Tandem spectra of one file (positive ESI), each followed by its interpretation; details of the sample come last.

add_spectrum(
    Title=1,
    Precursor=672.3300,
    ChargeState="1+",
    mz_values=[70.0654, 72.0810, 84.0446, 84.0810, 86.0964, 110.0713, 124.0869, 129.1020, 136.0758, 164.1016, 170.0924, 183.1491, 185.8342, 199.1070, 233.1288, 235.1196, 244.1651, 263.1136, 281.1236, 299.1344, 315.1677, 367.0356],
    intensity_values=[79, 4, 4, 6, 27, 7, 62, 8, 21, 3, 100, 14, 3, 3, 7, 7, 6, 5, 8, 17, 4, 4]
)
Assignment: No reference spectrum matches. No formula scored well. Low-mass fragments fit 170.0924 C7H12N3O2+, 136.0758 C8H10NO+, 124.0869 C6H10N3+, 110.0713 C5H8N3+, 86.0964 C5H12N+, 84.0810 C5H10N+, 70.0654 C4H8N+. Often a marker: 136.0758 (tyrosine immonium), 86.0964 (leucine or isoleucine immonium), 70.0654 (proline immonium); isomers are possible. RT = 0.5 min

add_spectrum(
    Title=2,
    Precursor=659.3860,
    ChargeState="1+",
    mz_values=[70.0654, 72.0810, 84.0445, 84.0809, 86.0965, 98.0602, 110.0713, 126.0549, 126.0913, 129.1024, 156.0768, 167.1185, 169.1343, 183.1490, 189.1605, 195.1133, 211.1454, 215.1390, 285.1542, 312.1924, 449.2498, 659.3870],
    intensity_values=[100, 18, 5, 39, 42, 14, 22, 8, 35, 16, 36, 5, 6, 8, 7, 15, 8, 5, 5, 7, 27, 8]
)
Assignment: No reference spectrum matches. Tentative formulas, best first: C31H55N4O11+ (score 0.17, explains 94%). Low-mass fragments fit 156.0768 C6H10N3O2+, 126.0913 C7H12NO+, 126.0549 C6H8NO2+, 110.0713 C5H8N3+, 98.0602 C5H8NO+, 86.0965 C5H12N+, 84.0809 C5H10N+, 72.0810 C4H10N+, 70.0654 C4H8N+. Often a marker: 110.0713 (histidine immonium), 86.0965 (leucine or isoleucine immonium), 84.0809 (lysine or pipecolate immonium); isomers are possible. RT = 0.5 min

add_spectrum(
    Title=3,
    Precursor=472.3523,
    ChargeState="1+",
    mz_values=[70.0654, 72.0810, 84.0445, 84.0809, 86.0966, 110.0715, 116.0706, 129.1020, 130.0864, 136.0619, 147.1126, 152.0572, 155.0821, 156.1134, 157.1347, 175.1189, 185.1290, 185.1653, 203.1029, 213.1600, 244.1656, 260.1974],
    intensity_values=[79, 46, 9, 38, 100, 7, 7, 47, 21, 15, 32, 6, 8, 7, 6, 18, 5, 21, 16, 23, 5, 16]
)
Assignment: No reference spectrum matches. Tentative formulas, best first: C28H46N3O3+ (score 0.15, explains 82%). Low-mass fragments fit 156.1134 C7H14N3O+, 155.0821 C7H11N2O2+, 147.1126 C6H15N2O2+, 136.0619 C5H6N5+, 130.0864 C6H12NO2+, 116.0706 C5H10NO2+, 110.0715 C5H8N3+, 86.0966 C5H12N+, 84.0809 C5H10N+, 84.0445 C4H6NO+, 72.0810 C4H10N+, 70.0654 C4H8N+. Often a marker: 136.0619 (protonated adenine), 86.0966 (leucine or isoleucine immonium), 84.0809 (lysine or pipecolate immonium); isomers are possible. RT = 0.7 min

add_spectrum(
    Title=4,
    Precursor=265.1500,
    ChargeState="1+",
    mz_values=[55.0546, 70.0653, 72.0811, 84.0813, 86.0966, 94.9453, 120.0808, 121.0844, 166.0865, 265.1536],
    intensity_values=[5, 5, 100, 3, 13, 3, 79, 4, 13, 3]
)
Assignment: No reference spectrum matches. Tentative formulas, best first: C9H21N4O5+ (score 0.41, explains 86%). Low-mass fragments fit 120.0808 C8H10N+, 86.0966 C5H12N+, 72.0811 C4H10N+, 55.0546 C4H7+. Often a marker: 120.0808 (phenylalanine immonium); isomers are possible. RT = 1.9 min

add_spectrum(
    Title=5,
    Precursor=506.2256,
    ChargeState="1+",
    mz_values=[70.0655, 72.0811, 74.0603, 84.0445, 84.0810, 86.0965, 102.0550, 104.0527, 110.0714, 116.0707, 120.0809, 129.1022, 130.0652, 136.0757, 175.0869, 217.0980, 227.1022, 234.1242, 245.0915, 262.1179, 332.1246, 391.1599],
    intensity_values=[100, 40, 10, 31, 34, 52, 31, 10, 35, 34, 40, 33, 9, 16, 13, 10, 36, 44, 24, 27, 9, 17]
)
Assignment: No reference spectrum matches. No formula scored well. Low-mass fragments fit 136.0757 C8H10NO+, 130.0652 C9H8N+, 120.0809 C8H10N+, 116.0707 C5H10NO2+, 110.0714 C5H8N3+, 102.0550 C4H8NO2+, 86.0965 C5H12N+, 84.0810 C5H10N+, 84.0445 C4H6NO+, 74.0603 C3H8NO+, 72.0811 C4H10N+, 70.0655 C4H8N+. Often a marker: 136.0757 (tyrosine immonium), 120.0809 (phenylalanine immonium), 110.0714 (histidine immonium); isomers are possible. RT = 2.3 min

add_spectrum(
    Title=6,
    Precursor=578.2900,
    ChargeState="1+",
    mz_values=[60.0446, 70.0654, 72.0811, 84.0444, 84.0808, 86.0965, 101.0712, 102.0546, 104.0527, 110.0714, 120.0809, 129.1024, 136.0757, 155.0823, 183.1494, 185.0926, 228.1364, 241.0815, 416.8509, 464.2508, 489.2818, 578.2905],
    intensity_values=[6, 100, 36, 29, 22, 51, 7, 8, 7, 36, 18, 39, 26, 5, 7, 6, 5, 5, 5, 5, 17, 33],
    label=["C2H6NO+", "C4H8N+", "C4H10N+", "C4H6NO+", "C5H10N+", "C5H12N+", "C4H9N2O+", "C4H8NO2+", "", "C5H8N3+", "C8H10N+", "", "C8H10NO+", "", "C10H19N2O+", "C8H13N2O3+", "C13H19NNaO+", "", "", "C22H34N5O6+", "C24H37N6O5+ (H4NNaO3 lost)", "precursor"]
)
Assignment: Ion C24H41N7NaO8+, likely [M+Na]+ of C24H41N7O8; structure open. This ion alone may not settle the call. Estimated probability 0.85. RT = 2.3 min

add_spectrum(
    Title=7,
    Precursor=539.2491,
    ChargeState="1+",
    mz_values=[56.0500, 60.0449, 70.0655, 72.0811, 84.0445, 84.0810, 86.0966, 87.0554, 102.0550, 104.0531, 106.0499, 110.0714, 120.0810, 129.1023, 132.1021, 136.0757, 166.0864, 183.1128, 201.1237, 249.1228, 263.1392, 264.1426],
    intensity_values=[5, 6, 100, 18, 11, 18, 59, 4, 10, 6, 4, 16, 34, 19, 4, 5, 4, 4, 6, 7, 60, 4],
    label=["C3H6N+", "C2H6NO+", "C4H8N+", "C4H10N+", "C4H6NO+", "C5H10N+", "C5H12N+", "", "C4H8NO2+", "", "C3H8NO3+", "C5H8N3+", "C8H10N+", "", "", "C8H10NO+", "", "", "C9H17N2O3+", "C13H17N2O3+", "C14H19N2O3+", ""]
)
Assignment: Tentative composition C26H36N4NaO7+. This ion alone may not settle the call. Estimated probability 0.81. RT = 3.2 min

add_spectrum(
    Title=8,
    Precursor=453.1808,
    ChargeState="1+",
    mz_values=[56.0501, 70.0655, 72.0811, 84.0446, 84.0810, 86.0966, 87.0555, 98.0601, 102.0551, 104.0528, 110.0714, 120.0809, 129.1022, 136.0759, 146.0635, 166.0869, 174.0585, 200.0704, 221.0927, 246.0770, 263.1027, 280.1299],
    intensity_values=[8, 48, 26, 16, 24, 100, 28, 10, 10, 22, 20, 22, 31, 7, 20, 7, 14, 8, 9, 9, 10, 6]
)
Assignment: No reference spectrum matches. No formula scored well. Low-mass fragments fit 166.0869 C9H12NO2+, 136.0759 C8H10NO+, 120.0809 C8H10N+, 110.0714 C5H8N3+, 102.0551 C4H8NO2+, 98.0601 C5H8NO+, 87.0555 C3H7N2O+, 86.0966 C5H12N+, 84.0810 C5H10N+, 84.0446 C4H6NO+, 72.0811 C4H10N+, 70.0655 C4H8N+, 56.0501 C3H6N+. Often a marker: 120.0809 (phenylalanine immonium), 110.0714 (histidine immonium), 86.0966 (leucine or isoleucine immonium); isomers are possible. RT = 3.2 min

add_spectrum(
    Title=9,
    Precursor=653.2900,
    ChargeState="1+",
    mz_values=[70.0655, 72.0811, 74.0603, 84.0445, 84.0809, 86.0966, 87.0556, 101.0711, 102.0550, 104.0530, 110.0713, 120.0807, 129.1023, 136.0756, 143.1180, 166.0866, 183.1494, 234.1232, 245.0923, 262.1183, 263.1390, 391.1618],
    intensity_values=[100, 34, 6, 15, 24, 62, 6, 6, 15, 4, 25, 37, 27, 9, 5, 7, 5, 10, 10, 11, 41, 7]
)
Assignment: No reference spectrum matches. No formula scored well. Low-mass fragments fit 166.0866 C9H12NO2+, 143.1180 C7H15N2O+, 136.0756 C8H10NO+, 120.0807 C8H10N+, 110.0713 C5H8N3+, 102.0550 C4H8NO2+, 101.0711 C4H9N2O+, 87.0556 C3H7N2O+, 86.0966 C5H12N+, 84.0809 C5H10N+, 84.0445 C4H6NO+, 74.0603 C3H8NO+, 72.0811 C4H10N+, 70.0655 C4H8N+. Often a marker: 120.0807 (phenylalanine immonium), 110.0713 (histidine immonium), 86.0966 (leucine or isoleucine immonium); isomers are possible. RT = 3.3 min

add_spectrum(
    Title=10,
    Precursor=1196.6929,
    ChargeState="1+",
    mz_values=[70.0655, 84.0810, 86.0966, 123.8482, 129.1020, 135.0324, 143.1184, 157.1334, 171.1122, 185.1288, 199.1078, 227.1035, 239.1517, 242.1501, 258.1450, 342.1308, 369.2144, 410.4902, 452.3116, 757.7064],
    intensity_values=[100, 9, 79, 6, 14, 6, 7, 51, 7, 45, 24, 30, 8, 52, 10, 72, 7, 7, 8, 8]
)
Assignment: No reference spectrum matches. No formula scored well. Low-mass fragments fit 157.1334 C8H17N2O+, 143.1184 C7H15N2O+, 86.0966 C5H12N+, 84.0810 C5H10N+, 70.0655 C4H8N+. Often a marker: 86.0966 (leucine or isoleucine immonium), 70.0655 (proline immonium); isomers are possible. RT = 3.3 min

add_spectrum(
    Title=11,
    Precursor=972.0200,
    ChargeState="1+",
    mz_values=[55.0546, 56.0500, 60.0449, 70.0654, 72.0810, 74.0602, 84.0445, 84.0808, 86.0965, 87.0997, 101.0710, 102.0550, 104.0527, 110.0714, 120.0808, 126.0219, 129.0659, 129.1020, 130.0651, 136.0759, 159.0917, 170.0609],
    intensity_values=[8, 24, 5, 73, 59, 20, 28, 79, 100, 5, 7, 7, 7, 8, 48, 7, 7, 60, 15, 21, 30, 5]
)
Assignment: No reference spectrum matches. No formula scored well. Low-mass fragments fit 159.0917 C10H11N2+, 136.0759 C8H10NO+, 130.0651 C9H8N+, 129.0659 C5H9N2O2+, 120.0808 C8H10N+, 110.0714 C5H8N3+, 102.0550 C4H8NO2+, 101.0710 C4H9N2O+, 86.0965 C5H12N+, 84.0808 C5H10N+, 84.0445 C4H6NO+, 74.0602 C3H8NO+, 72.0810 C4H10N+, 70.0654 C4H8N+, 60.0449 C2H6NO+, 56.0500 C3H6N+, 55.0546 C4H7+. Often a marker: 159.0917 (tryptophan immonium), 136.0759 (tyrosine immonium), 120.0808 (phenylalanine immonium); isomers are possible. RT = 4.0 min

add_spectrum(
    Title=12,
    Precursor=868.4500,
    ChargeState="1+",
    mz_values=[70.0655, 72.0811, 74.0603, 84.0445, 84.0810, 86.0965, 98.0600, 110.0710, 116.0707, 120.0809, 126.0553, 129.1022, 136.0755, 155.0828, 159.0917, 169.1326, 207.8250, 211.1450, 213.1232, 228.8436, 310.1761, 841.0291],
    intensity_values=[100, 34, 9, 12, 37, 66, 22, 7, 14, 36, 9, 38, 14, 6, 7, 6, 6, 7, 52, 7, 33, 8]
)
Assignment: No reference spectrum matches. No formula scored well. Low-mass fragments fit 159.0917 C10H11N2+, 136.0755 C8H10NO+, 126.0553 C6H8NO2+, 120.0809 C8H10N+, 116.0707 C5H10NO2+, 110.0710 C5H8N3+, 98.0600 C5H8NO+, 86.0965 C5H12N+, 84.0810 C5H10N+, 84.0445 C4H6NO+, 74.0603 C3H8NO+, 72.0811 C4H10N+, 70.0655 C4H8N+. Often a marker: 120.0809 (phenylalanine immonium), 86.0965 (leucine or isoleucine immonium), 84.0810 (lysine or pipecolate immonium); isomers are possible. RT = 4.0 min

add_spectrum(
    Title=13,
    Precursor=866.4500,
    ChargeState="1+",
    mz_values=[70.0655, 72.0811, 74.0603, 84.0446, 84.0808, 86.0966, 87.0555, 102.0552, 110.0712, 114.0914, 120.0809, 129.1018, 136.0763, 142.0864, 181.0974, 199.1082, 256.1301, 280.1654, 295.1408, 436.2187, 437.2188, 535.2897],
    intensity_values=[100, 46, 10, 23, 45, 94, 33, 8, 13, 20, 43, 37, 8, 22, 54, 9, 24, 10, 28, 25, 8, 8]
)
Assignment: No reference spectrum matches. No formula scored well. Low-mass fragments fit 142.0864 C7H12NO2+, 136.0763 C8H10NO+, 120.0809 C8H10N+, 114.0914 C6H12NO+, 110.0712 C5H8N3+, 102.0552 C4H8NO2+, 87.0555 C3H7N2O+, 86.0966 C5H12N+, 84.0808 C5H10N+, 84.0446 C4H6NO+, 74.0603 C3H8NO+, 72.0811 C4H10N+, 70.0655 C4H8N+. Often a marker: 120.0809 (phenylalanine immonium), 86.0966 (leucine or isoleucine immonium), 84.0808 (lysine or pipecolate immonium); isomers are possible. RT = 4.2 min

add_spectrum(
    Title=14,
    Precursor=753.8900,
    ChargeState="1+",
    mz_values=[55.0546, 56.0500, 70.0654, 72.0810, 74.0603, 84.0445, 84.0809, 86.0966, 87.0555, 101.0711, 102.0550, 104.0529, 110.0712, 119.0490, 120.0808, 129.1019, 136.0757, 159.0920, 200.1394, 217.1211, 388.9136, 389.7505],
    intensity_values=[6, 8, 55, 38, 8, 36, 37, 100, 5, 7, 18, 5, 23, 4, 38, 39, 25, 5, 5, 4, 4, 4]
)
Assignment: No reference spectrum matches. No formula scored well. Low-mass fragments fit 136.0757 C8H10NO+, 120.0808 C8H10N+, 110.0712 C5H8N3+, 102.0550 C4H8NO2+, 101.0711 C4H9N2O+, 86.0966 C5H12N+, 84.0809 C5H10N+, 84.0445 C4H6NO+, 74.0603 C3H8NO+, 72.0810 C4H10N+, 70.0654 C4H8N+, 56.0500 C3H6N+, 55.0546 C4H7+. Often a marker: 136.0757 (tyrosine immonium), 120.0808 (phenylalanine immonium), 110.0712 (histidine immonium); isomers are possible. RT = 5.0 min

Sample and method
Sample origin: Mus musculus
Acquired on: Q Exactive
Method: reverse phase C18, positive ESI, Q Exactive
Material: duodenum
Extract: methanol-water (1:1)
Project: ABX 3D Mouse Plates 1-16
Accession: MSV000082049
